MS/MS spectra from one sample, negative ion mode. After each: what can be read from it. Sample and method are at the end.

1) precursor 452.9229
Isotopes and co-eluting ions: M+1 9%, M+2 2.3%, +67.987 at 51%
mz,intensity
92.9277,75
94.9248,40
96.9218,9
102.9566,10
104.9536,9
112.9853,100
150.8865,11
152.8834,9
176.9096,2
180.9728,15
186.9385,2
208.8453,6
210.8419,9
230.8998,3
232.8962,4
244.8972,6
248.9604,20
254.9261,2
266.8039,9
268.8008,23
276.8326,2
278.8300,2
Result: Reads as inorganic or metal-containing ion. Estimated probability 0.80. tR 0.6 min. Collision energy 35.

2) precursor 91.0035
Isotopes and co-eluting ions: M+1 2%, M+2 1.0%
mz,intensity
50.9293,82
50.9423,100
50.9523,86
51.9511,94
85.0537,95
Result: Reads as inorganic or metal-containing ion. Estimated probability 0.65. tR 0.6 min. Collision energy 35.

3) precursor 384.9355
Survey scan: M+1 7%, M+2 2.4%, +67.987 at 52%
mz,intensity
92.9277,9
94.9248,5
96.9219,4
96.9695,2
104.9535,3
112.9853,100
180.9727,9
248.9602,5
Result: Reads as inorganic or metal-containing ion. Estimated probability 0.80. tR 0.6 min. Collision energy 35.

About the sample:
Source: Vibrio cholerae
Instrument: Thermo Fusion Orbitrap
Method: rp neg
Material: bacterial cells
Strain: N16961 background
Sample: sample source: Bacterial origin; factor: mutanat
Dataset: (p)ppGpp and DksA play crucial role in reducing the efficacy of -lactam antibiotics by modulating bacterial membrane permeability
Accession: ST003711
